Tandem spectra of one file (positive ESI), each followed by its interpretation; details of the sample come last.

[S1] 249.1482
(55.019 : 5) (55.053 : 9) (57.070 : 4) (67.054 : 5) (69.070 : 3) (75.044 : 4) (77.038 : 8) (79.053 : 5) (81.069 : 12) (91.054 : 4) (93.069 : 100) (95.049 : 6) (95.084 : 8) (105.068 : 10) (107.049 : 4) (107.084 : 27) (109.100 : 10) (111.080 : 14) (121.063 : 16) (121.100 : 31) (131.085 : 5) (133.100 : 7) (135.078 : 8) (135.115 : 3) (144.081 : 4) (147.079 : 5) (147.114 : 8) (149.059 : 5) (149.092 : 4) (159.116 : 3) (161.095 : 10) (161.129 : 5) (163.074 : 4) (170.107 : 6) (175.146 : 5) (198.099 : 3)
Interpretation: Ion C15H21O3+, likely [M+H]+ of C15H20O3; structure open.
Peak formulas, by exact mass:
  55.053: C4H7+
  57.070: C4H9+
  67.054: C5H7+
  77.038: C6H5+
  81.069: C6H9+
  93.069: C7H9+
  95.049: C6H7O+
  109.100: C8H13+
  111.080: C7H11O+
  121.100: C9H13+
  131.085: C10H11+
  133.100: C10H13+
  149.059: C9H9O2+
  161.095: C11H13O+ (loss of C4H8O2)

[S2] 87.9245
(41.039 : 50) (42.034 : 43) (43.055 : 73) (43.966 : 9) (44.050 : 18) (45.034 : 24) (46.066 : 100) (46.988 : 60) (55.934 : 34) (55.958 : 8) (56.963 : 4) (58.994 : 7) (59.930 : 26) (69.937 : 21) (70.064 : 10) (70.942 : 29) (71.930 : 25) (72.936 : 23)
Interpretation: Mass differences fit CO to 59.930.

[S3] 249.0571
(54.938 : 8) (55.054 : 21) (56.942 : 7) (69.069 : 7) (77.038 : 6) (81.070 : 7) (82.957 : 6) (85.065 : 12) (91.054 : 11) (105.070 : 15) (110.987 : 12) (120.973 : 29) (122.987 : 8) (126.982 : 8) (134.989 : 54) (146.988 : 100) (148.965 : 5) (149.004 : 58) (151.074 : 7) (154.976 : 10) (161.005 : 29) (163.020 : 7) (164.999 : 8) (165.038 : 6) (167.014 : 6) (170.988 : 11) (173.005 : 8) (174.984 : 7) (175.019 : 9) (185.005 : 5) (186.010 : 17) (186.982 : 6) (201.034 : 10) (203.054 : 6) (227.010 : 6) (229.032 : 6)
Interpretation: Fragments with one fitting formula: 91.054 C7H7+, 85.065 C5H9O+, 81.070 C6H9+, 77.038 C6H5+, 55.054 C4H7+.

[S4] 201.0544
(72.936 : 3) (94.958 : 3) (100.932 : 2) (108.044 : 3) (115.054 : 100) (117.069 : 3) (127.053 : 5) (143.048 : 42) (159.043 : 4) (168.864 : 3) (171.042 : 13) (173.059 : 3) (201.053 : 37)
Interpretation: Composition C12H9O3+; not identified further. Likely class: Benzodioxoles.
Possible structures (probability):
  Piperic Acid, O=C(O)C=CC=Cc1ccc2c(c1)OCO2 as [M+H-H2O]+ (30%)
  4-(1,3-benzodioxol-5-ylmethylidene)cyclobut-2-en-1-one, O=C1C=CC1=Cc1ccc2c(c1)OCO2 as [M+H]+ (3%)
  other (67%)
Peak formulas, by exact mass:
  115.054: C9H7+ (loss of C3H2O3)
  127.053: C10H7+ (loss of C2H2O3)
  143.048: C10H7O+ (loss of C2H2O2)
  201.053: precursor

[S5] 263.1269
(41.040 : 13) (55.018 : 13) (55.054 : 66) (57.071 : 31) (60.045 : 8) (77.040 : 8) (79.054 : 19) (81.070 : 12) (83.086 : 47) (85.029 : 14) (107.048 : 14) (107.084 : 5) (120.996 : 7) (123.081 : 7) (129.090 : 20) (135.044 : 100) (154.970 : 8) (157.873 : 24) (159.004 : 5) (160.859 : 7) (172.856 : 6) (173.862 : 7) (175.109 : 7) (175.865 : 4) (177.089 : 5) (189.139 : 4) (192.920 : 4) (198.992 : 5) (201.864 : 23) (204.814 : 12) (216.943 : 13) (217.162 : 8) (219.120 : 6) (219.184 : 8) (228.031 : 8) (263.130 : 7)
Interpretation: Tentative composition C15H19O4+.
Peak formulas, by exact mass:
  55.018: C3H3O+
  55.054: C4H7+
  57.071: C4H9+
  79.054: C6H7+
  81.070: C6H9+
  83.086: C6H11+
  85.029: C4H5O2+
  123.081: C8H11O+
  129.090: C7H13O2+
  135.044: C8H7O2+
  263.130: precursor

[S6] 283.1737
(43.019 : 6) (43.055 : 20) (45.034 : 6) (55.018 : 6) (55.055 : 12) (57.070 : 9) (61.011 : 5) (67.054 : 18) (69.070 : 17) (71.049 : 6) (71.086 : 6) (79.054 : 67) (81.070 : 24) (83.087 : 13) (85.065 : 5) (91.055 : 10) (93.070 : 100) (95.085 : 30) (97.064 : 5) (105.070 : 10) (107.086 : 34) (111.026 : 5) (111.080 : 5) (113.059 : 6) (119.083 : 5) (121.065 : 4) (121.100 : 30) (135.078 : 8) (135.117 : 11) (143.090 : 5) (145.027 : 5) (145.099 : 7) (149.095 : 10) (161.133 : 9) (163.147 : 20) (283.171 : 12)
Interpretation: Fragments with one fitting formula: 135.117 C10H15+, 121.100 C9H13+, 107.086 C8H11+, 95.085 C7H11+, 93.070 C7H9+, 91.055 C7H7+, 81.070 C6H9+, 79.054 C6H7+, 71.086 C5H11+, 69.070 C5H9+, 67.054 C5H7+, 57.070 C4H9+, 55.018 C3H3O+, 45.034 C2H5O+, 43.055 C3H7+. Ranked ion formulas (unconfirmed): C16H27O2S+ (74% of fragment height).

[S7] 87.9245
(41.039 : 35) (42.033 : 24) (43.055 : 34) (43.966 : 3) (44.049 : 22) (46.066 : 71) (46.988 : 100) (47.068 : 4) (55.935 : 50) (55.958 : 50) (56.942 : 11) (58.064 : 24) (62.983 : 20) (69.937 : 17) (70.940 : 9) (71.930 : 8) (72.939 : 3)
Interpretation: No confident match or formula.

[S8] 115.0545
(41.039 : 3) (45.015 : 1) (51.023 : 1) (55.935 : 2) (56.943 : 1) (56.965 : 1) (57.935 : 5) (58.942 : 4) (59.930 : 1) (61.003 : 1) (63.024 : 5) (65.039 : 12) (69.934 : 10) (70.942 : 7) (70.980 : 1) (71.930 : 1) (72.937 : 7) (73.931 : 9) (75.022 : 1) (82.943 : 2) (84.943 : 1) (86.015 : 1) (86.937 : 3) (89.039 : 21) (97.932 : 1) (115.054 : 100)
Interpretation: Composition C9H7+; not identified further.

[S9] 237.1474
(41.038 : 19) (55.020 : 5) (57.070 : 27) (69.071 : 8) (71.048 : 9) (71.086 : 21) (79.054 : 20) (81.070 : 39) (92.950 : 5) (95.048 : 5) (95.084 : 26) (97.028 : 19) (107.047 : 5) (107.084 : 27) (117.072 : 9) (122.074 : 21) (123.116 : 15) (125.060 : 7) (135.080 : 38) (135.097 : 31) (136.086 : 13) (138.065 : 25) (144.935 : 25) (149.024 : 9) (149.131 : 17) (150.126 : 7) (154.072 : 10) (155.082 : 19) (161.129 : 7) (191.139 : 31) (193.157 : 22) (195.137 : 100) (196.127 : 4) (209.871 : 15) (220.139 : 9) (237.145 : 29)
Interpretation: Mass differences fit C2H2O to 195.137, CO2 to 193.157. Fragments with one fitting formula: 135.080 C9H11O+, 123.116 C9H15+, 97.028 C5H5O2+, 81.070 C6H9+, 79.054 C6H7+, 57.070 C4H9+, 41.038 C3H5+. Ranked ion formulas (unconfirmed): C14H21O3+ (44% of fragment height).

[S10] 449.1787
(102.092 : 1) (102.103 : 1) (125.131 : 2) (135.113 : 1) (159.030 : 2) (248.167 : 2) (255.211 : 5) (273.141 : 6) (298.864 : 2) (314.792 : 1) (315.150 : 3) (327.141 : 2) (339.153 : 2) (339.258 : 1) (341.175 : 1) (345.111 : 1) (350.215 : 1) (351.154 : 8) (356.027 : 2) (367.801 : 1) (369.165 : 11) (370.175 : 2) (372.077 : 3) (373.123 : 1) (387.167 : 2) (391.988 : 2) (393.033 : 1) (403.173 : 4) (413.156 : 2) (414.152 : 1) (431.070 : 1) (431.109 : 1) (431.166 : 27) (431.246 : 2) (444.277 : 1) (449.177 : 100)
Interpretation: Tentative composition C21H30NaO9+.
Peak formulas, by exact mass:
  327.141: C14H24NaO7+
  369.165: C20H26NaO5+ (loss of CH4O4)
  403.173: C20H28NaO7+ (loss of CH2O2)
  431.166: C21H28NaO8+ (loss of H2O)
  449.177: precursor

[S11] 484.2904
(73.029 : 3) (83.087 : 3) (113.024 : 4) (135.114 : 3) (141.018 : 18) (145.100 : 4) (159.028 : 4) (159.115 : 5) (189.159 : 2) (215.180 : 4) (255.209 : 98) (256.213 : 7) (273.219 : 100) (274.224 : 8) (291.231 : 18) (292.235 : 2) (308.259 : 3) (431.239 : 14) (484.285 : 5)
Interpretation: Tentative composition C25H42NO8+. The call may need more than this one scan.
Possible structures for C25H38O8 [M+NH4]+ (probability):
  Androsterone glucuronide, CC12CCC3C(CCC4CC(OC5OC(C(=O)O)C(O)C(O)C5O)CCC43C)C1CCC2=O (41%)
  5alpha-dihydrotestosterone 17-O-(beta-glucuronate), CC12CCC(=O)CC1CCC1C2CCC2(C)C(OC3OC(C(=O)O)C(O)C(O)C3O)CCC12 (7%)
  other (52%)
Peak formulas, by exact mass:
  141.018: C6H5O4+
  215.180: C16H23+
  255.209: C19H27+
  291.231: C19H31O2+
  484.285: precursor

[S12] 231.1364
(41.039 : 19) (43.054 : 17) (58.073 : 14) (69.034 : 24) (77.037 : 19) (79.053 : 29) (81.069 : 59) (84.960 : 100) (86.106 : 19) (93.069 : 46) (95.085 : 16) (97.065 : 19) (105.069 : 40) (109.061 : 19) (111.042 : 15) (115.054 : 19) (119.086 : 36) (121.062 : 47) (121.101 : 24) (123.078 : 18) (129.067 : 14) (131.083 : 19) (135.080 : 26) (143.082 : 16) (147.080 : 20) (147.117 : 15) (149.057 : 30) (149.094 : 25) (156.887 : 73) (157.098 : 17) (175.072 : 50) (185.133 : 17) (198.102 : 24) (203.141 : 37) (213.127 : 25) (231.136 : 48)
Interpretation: Mass differences fit CO to 203.141. Fragments with one fitting formula: 121.101 C9H13+, 115.054 C9H7+, 97.065 C6H9O+, 95.085 C7H11+, 93.069 C7H9+, 69.034 C4H5O+, 43.054 C3H7+, 41.039 C3H5+.

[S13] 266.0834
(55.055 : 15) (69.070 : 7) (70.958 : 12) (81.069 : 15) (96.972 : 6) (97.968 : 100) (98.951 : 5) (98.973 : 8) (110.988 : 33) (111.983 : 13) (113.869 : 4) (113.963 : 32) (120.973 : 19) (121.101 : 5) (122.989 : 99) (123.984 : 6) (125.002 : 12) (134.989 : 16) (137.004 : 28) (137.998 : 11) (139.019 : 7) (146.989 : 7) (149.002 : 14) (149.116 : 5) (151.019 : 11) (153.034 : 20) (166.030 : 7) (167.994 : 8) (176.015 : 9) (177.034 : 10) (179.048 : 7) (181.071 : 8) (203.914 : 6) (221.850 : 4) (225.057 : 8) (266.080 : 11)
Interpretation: Fragments with one fitting formula: 81.069 C6H9+, 69.070 C5H9+.

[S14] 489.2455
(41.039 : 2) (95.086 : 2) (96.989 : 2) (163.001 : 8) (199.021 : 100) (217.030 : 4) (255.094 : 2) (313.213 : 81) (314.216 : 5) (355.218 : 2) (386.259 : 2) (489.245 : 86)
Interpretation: Likely Androsterone glucuronide, CC12CCC3C(CCC4CC(OC5OC(C(=O)O)C(O)C(O)C5O)CCC43C)C1CCC2=O or a close isomer (C25H38O8, [M+Na]+). Likely class: Steroids and steroid derivatives.
Possible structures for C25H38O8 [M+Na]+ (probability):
  Androsterone glucuronide, CC12CCC3C(CCC4CC(OC5OC(C(=O)O)C(O)C(O)C5O)CCC43C)C1CCC2=O (88%)
  5alpha-dihydrotestosterone 17-O-(beta-glucuronate), CC12CCC(=O)CC1CCC1C2CCC2(C)C(OC3OC(C(=O)O)C(O)C(O)C3O)CCC12 (5%)
  other (7%)
Peak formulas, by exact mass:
  163.001: C6H4NaO4+
  199.021: C6H8NaO6+
  313.213: C19H30NaO2+
  489.245: precursor

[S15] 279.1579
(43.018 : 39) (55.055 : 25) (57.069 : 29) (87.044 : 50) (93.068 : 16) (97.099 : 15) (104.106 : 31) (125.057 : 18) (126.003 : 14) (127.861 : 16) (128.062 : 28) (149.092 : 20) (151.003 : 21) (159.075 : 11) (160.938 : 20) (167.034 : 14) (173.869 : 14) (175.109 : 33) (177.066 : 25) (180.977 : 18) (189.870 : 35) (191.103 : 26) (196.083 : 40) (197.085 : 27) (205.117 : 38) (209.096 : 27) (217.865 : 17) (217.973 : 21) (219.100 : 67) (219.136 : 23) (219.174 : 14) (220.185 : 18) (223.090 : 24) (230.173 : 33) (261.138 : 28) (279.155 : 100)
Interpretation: Mass differences fit C2H4O2 to 219.136. Fragments with one fitting formula: 104.106 C5H14NO+, 87.044 C4H7O2+, 57.069 C4H9+, 55.055 C4H7+, 43.018 C2H3O+. Often a marker: 104.106 (choline); isomers are possible.

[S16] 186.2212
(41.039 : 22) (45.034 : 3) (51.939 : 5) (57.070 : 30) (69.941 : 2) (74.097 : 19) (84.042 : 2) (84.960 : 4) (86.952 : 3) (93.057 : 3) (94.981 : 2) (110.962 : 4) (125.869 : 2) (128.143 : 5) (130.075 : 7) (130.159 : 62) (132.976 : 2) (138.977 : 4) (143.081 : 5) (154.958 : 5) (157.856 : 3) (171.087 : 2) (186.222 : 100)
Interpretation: Tentative composition C12H28N+. The call may need more than this one scan.
Peak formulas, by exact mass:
  41.039: C3H5+
  57.070: C4H9+
  74.097: C4H12N+
  128.143: C8H18N+ (loss of C4H10)
  130.159: C8H20N+ (loss of C4H8)
  186.222: precursor

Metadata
Organism or sample type: Homo sapiens
MS platform: 6545 Q-TOF LC/MS
Project: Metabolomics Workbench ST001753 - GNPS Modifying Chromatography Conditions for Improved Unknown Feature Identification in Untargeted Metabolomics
